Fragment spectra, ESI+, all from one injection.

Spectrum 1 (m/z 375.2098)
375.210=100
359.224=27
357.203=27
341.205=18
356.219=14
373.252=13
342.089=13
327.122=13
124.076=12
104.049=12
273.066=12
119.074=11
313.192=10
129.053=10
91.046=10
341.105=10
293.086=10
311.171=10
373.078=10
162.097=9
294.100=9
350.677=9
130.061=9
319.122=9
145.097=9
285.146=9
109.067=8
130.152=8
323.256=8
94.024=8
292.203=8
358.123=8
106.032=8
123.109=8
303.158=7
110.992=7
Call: Best ion formula, uncertain: C20H32NaO5+. This ion alone may not settle the call. Much of the strong signal is not assigned to this ion. tR 926 s.

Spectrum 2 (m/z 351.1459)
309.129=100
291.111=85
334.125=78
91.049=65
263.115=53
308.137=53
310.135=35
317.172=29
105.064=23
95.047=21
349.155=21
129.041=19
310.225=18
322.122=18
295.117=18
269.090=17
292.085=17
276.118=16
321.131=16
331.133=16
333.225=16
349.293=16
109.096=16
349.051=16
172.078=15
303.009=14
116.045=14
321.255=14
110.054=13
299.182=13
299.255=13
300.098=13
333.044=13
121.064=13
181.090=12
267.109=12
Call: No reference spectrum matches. No confident formula. Neutral losses: CH2O to 321.131, HNCO to 308.137. tR 941 s.

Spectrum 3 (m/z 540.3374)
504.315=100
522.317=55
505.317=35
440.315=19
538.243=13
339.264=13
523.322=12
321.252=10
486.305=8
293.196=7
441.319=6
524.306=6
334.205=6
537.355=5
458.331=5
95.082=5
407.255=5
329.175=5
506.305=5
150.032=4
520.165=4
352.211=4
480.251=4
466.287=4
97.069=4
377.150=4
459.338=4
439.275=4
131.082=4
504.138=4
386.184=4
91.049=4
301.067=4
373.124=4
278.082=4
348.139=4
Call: Best ion formula, uncertain: C29H50NO6S+. tR 950 s.
Peak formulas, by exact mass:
- 524.306 C28H46NO6S+ (loss of CH4)
- 522.317 C29H48NO5S+ (loss of H2O)
- 504.315 C29H46NO4S+ (loss of 2 H2O)
- 486.305 C29H44NO3S+ (loss of 3 H2O)
- 458.331 C25H48NO4S+ (loss of C4H2O2)
- 339.264 C24H35O+
- 334.205 C16H32NO4S+
- 329.175 C17H29O4S+
- 293.196 C14H29O6+

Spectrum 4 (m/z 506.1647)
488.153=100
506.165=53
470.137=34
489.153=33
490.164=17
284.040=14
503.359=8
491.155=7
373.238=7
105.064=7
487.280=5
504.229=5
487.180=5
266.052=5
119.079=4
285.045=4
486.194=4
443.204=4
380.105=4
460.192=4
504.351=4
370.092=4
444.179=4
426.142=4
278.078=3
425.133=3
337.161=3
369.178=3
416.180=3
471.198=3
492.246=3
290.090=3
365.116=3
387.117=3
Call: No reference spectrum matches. Candidate ion formulas, none certain: C22H29NNaO11+ 0.70. If right, neutral C22H29NO11, [M+Na]+. Under C22H29NNaO11+: fragment formulas: 488.153 C22H27NNaO10+, 284.040 C11H10NO8+, 266.052 C8H12NO9+. Neutral losses: H2O to 488.153, 2 H2O to 470.137. tR 944 s.

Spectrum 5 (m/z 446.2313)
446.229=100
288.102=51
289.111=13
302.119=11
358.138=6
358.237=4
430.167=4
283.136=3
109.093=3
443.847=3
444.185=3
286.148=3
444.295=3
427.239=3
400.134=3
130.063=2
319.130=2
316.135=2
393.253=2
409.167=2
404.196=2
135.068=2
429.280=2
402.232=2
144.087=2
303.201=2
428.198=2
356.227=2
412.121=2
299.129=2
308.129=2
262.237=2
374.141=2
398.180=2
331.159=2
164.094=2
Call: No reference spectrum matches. Candidate ion formulas, none certain: C28H32NO4+ 0.32; C21H37NO7P+ 0.27. tR 910 s.

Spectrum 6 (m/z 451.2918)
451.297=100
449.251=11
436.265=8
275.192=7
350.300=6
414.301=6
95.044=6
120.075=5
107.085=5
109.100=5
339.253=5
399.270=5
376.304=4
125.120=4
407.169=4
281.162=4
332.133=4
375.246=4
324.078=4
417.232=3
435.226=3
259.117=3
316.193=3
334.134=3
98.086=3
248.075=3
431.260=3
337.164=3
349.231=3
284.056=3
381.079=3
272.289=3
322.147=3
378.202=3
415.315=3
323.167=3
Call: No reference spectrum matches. No confident formula. Neutral losses: HCl to 415.315. tR 1019 s.

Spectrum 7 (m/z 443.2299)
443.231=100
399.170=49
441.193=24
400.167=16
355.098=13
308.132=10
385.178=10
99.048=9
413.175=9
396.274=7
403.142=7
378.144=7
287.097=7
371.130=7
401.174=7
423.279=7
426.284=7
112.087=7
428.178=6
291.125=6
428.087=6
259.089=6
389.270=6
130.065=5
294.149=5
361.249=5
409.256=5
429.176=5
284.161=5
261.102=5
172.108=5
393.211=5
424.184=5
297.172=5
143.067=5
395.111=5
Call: Best ion formula, uncertain: C28H31N2O3+. This scan alone may not settle the call. tR 987 s.

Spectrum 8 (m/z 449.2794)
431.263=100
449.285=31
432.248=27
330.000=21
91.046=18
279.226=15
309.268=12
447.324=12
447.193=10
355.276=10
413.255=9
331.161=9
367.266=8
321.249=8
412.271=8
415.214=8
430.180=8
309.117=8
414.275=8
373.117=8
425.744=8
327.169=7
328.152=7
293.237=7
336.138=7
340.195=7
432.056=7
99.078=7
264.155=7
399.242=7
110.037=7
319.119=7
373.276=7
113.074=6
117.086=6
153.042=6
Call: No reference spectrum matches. No confident formula. Neutral losses: NH3 to 432.248, H2O to 431.263. tR 951 s.

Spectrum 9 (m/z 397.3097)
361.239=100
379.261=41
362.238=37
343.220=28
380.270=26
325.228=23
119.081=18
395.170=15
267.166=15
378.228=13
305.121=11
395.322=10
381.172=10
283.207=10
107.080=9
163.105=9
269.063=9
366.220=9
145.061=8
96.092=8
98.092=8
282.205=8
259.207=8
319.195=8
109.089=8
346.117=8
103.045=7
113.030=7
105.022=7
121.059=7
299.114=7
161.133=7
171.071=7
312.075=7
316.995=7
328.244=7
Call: Best ion formula, uncertain: C27H41O2+. This ion alone may not settle the call. Much of the strong signal is not assigned to this ion. tR 977 s.

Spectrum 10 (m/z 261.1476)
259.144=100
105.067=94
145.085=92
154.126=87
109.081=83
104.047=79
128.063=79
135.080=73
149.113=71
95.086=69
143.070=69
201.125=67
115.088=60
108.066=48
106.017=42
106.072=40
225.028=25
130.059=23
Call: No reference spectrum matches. No confident formula. Neutral losses: C2H4O2 to 201.125, C6H10O4 to 115.088. Small ions: 95.086 C7H11+. tR 983 s.

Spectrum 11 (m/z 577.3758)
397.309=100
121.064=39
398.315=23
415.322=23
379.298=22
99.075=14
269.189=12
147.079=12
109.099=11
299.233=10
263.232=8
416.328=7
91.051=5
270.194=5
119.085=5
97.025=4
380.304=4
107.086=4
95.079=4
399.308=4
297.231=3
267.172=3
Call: Best ion formula, uncertain: C33H53O8+. tR 976 s.
Peak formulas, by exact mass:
- 415.322 C27H43O3+
- 397.309 C27H41O2+
- 379.298 C27H39O+
- 299.233 C21H31O+
- 269.189 C19H25O+
- 147.079 C10H11O+
- 121.064 C8H9O+
- 119.085 C9H11+
- 109.099 C8H13+

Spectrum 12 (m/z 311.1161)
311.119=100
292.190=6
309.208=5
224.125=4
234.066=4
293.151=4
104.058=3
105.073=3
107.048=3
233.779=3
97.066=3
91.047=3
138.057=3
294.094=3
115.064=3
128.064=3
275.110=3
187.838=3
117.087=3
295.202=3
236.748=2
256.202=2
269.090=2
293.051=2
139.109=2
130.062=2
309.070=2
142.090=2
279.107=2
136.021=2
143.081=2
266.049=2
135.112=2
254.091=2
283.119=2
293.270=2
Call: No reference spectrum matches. No confident formula. Neutral losses: CO to 283.119. Small ions: 97.066 C6H9O+. tR 975 s.

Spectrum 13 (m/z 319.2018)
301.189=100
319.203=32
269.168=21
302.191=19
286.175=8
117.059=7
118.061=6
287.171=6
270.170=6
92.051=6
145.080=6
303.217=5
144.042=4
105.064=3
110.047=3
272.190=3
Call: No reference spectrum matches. Candidate ion formulas, none certain: C18H27N2O3+ 0.68. If right, neutral C18H26N2O3, [M+H]+. Under C18H27N2O3+: main product ions: 301.189 C18H25N2O2+, 287.171 C17H23N2O2+. Neutral losses: H2O to 301.189. tR 931 s.

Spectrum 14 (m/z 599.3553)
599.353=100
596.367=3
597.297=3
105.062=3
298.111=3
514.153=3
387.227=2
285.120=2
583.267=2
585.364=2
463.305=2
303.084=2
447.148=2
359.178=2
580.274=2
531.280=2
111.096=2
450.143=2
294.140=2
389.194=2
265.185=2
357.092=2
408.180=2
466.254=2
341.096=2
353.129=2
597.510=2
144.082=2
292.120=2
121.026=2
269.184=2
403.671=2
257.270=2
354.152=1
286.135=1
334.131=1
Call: Best ion formula, uncertain: C33H52NaO8+. This ion alone may not settle the call. tR 978 s.

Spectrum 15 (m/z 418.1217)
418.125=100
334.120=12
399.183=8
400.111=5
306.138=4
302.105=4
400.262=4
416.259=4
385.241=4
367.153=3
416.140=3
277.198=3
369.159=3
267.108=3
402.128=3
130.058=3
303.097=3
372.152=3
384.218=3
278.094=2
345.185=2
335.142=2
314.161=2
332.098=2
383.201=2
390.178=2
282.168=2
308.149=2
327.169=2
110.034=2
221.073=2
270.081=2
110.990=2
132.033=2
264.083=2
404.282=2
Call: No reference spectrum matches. No confident formula. Neutral losses: H2O to 400.111. tR 912 s.

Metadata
Organism: Bacteria (unidentified marine isolate)
MS platform: micrOTOF-Q II
Preparation in this study: Cultures in A1 liquid medium extracted with ethyl acetate; reverse phase C18 LC-MS on micrOTOF-Q II, electrospray positive mode.
This injection: insecticidal activity class: C; material: bacterial culture extract; extract: ethyl acetate; medium: A1 liquid medium; method: C18 reverse phase, ESI positive, micrOTOF-Q II
Project: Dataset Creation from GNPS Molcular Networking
